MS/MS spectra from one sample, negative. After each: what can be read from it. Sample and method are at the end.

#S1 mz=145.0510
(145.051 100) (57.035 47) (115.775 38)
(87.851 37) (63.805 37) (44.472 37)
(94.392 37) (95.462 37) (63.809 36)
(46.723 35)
Ion formula C6H9O4-; adduct and structure open. This scan alone may not settle the call. Some main peaks are unassigned, so the spectrum may be mixed. Retention 26 s. Collision energy 30.

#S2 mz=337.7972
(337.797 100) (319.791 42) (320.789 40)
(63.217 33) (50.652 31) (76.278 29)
Likely inorganic or metal-containing ion. This scan alone may not settle the call. Confidence 0.78. Retention 26 s. Collision energy 30.

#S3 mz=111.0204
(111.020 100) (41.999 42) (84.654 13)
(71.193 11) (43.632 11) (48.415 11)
Ion formula C4H3N2O2-; adduct and structure open. This scan alone may not settle the call. Retention 26 s. Collision energy 30.

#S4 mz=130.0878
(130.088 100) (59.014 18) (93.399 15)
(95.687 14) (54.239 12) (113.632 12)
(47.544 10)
Ion formula C6H12NO2-; adduct and structure open. This scan alone may not settle the call. Retention 26 s. Collision energy 30.

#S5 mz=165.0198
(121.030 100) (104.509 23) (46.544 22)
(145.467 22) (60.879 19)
Ion C8H5O4-, likely [M-H]- of C8H6O4; structure open. This scan alone may not settle the call. Confidence 0.89. Retention 26 s. Collision energy 30.
Peak assignments: 121.030 C7H5O2- (CO2 lost)

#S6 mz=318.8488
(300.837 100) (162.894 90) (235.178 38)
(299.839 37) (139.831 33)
Likely inorganic or metal-containing ion. Confidence 0.65. Retention 27 s. Collision energy 30.

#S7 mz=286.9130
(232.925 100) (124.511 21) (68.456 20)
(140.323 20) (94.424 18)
Likely inorganic or metal-containing ion. This scan alone may not settle the call. Confidence 0.78. Retention 27 s. Collision energy 30.

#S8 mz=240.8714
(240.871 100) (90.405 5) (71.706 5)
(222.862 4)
Likely inorganic or metal-containing ion. This scan alone may not settle the call. Confidence 0.78. Retention 28 s. Collision energy 30.

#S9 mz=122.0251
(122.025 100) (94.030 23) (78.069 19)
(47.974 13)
Ion C6H4NO2-, likely [M-H]- of C6H5NO2; structure open. Retention 28 s. Collision energy 30.

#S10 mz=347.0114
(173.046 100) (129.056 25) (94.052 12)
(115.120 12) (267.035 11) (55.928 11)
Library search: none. Formula candidates: C12H13O8P2- 0.26. Retention 28 s. Collision energy 30.

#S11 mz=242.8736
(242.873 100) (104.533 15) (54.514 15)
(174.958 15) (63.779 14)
Likely inorganic or metal-containing ion. This scan alone may not settle the call. Confidence 0.78. Retention 28 s. Collision energy 30.

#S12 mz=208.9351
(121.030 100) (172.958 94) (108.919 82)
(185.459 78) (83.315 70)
Tentative composition C5H3Cl2N2OS-. This scan alone may not settle the call. Some main peaks are unassigned, so the spectrum may be mixed. Retention 28 s. Collision energy 30.

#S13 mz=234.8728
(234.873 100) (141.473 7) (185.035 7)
Likely inorganic or metal-containing ion. This scan alone may not settle the call. Confidence 0.78. Retention 28 s. Collision energy 30.

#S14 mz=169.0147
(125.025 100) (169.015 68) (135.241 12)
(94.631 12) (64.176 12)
Ion C7H5O5-, likely [M-H]- of C7H6O5; structure open. This scan alone may not settle the call. Confidence 0.89. Retention 29 s. Collision energy 30.
Possible structures for C7H6O5 [M-H]- (probability): Phloroglucinol carboxylic acid, O=C(O)c1c(O)cc(O)cc1O (0.31); Gallic acid, O=C(O)c1cc(O)c(O)c(O)c1 (0.09); none of these (0.60)
Peak assignments: 125.025 C6H5O3- (CO2 lost); 169.015 C7H5O5- precursor

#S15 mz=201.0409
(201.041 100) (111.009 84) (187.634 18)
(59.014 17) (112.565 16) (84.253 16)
Ion formula C8H9O6-; adduct and structure open. Confidence 0.99. Retention 29 s. Collision energy 30.
Possible structures for C8H10O6 [M-H]- (probability): 3-ethoxycarbonylpent-2-enedioic acid, CCOC(=O)C(=CC(=O)O)CC(=O)O (0.17); none of these (0.83)
Peak assignments: 59.014 C2H3O2-; 111.009 C5H3O3- (C3H6O3 lost); 201.041 C8H9O6- precursor

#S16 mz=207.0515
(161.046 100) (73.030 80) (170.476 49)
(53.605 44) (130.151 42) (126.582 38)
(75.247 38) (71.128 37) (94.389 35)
Ion formula C7H11O7-; adduct and structure open. Some main peaks are unassigned, so the spectrum may be mixed. Retention 29 s. Collision energy 30.

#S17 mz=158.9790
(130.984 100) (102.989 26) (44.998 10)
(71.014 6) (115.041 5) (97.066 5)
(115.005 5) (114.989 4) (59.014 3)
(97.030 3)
Reads as magnesium adduct ion (MgC3H3O6-). Confidence 0.86. Retention 30 s. Collision energy 30.

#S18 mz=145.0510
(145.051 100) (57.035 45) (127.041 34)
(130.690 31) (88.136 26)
Ion formula C6H9O4-; adduct and structure open. Confidence 0.99. Retention 30 s. Collision energy 30.
Peak assignments: 57.035 C3H5O- (C3H4O3 lost); 127.041 C6H7O3- (H2O lost); 145.051 C6H9O4- precursor

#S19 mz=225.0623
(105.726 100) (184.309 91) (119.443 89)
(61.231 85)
Ion formula C7H13O8-; adduct and structure open. This scan alone may not settle the call. Some main peaks are unassigned, so the spectrum may be mixed. Retention 30 s. Collision energy 30.

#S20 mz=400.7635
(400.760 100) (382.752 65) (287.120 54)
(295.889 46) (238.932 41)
Likely inorganic or metal-containing ion. Confidence 0.65. Retention 31 s. Collision energy 30.

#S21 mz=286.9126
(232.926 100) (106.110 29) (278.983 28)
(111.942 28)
Likely inorganic or metal-containing ion. Confidence 0.65. Retention 31 s. Collision energy 30.

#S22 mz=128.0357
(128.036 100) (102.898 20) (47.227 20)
Ion formula C5H6NO3-; adduct and structure open. This scan alone may not settle the call. Retention 32 s. Collision energy 30.

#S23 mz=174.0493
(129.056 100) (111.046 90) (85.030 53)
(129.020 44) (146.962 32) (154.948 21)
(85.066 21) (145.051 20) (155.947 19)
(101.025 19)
Ion C7H9O5-, likely [M-H]- of C7H10O5; structure open. What was isolated is the M+1 isotope of that ion. Confidence 0.92. Retention 32 s. Collision energy 30.

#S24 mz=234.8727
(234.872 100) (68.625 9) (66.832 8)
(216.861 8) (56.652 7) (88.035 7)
Likely inorganic or metal-containing ion. This scan alone may not settle the call. Confidence 0.78. Retention 33 s. Collision energy 30.

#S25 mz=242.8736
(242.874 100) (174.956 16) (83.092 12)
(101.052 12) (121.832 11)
Likely inorganic or metal-containing ion. This scan alone may not settle the call. Confidence 0.78. Retention 33 s. Collision energy 30.

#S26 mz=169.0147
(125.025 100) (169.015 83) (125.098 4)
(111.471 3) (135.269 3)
Ion C7H5O5-, likely [M-H]- of C7H6O5; structure open. Confidence 0.99. Retention 33 s. Collision energy 30.
Possible structures for C7H6O5 [M-H]- (probability): Gallic acid, O=C(O)c1cc(O)c(O)c(O)c1 (0.30); Phloroglucinol carboxylic acid, O=C(O)c1c(O)cc(O)cc1O (0.23); 4-hydroxy-2-methyl-6-oxopyran-3-carboxylic acid, Cc1oc(=O)cc(O)c1C(=O)O (0.05); 2,3,5-Trihydroxybenzoic acid, O=C(O)c1cc(O)cc(O)c1O (0.03); none of these (0.39)
Peak assignments: 125.025 C6H5O3- (CO2 lost); 169.015 C7H5O5- precursor

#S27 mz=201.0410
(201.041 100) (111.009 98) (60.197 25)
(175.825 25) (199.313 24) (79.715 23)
Ion formula C8H9O6-; adduct and structure open. This scan alone may not settle the call. Confidence 0.96. Retention 33 s. Collision energy 30.
Possible structures for C8H10O6 [M-H]- (probability): ethyl 5-(dioxiran-3-yl)-3,5-dioxopentanoate, CCOC(=O)CC(=O)CC(=O)C1OO1 (0.06); Ethyl aconitate, CCOC(=O)C=C(CC(=O)O)C(=O)O (0.04); none of these (0.90)
Peak assignments: 111.009 C5H3O3- (C3H6O3 lost); 201.041 C8H9O6- precursor

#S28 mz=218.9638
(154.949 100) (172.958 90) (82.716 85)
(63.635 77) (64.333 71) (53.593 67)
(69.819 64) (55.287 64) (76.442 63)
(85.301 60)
Likely inorganic or metal-containing ion. This scan alone may not settle the call. Confidence 0.78. Retention 33 s. Collision energy 30.

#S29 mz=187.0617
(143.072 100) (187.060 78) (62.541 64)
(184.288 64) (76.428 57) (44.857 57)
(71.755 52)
Ion formula C8H11O5-; adduct and structure open. This scan alone may not settle the call. Some main peaks are unassigned, so the spectrum may be mixed. Retention 34 s. Collision energy 30.

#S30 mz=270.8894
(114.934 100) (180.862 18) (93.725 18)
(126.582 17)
Likely inorganic or metal-containing ion. This scan alone may not settle the call. Confidence 0.78. Retention 34 s. Collision energy 30.

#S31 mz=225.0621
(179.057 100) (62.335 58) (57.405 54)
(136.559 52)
Ion formula C7H13O8-; adduct and structure open. This scan alone may not settle the call. Some main peaks are unassigned, so the spectrum may be mixed. Retention 34 s. Collision energy 30.

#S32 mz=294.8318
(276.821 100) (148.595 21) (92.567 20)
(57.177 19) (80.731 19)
Likely inorganic or metal-containing ion. This scan alone may not settle the call. Confidence 0.78. Retention 34 s. Collision energy 30.

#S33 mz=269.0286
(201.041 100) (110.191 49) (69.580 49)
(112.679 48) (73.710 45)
Ion formula C9H10NaO8-; adduct and structure open. This ion alone may not settle the call. Retention 35 s. Collision energy 30.

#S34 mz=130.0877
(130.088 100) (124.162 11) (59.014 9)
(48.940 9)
Ion C6H12NO2-, likely [M-H]- of C6H13NO2; structure open. Retention 35 s. Collision energy 30.

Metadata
Source: Chryseobacterium timonianum
MS platform: Thermo Orbitrap Exploris 120
This injection: group: psychrophile; material: sterilized milk culture; strain: isolate C5; treatment: psychrophilic isolate inoculated, 6.5 C for 10 days; method: negative ion mode; chromatography: Reversed phase; ACQUITY UPLC HSS T3 (150 x 2.1mm,1.8um)
Data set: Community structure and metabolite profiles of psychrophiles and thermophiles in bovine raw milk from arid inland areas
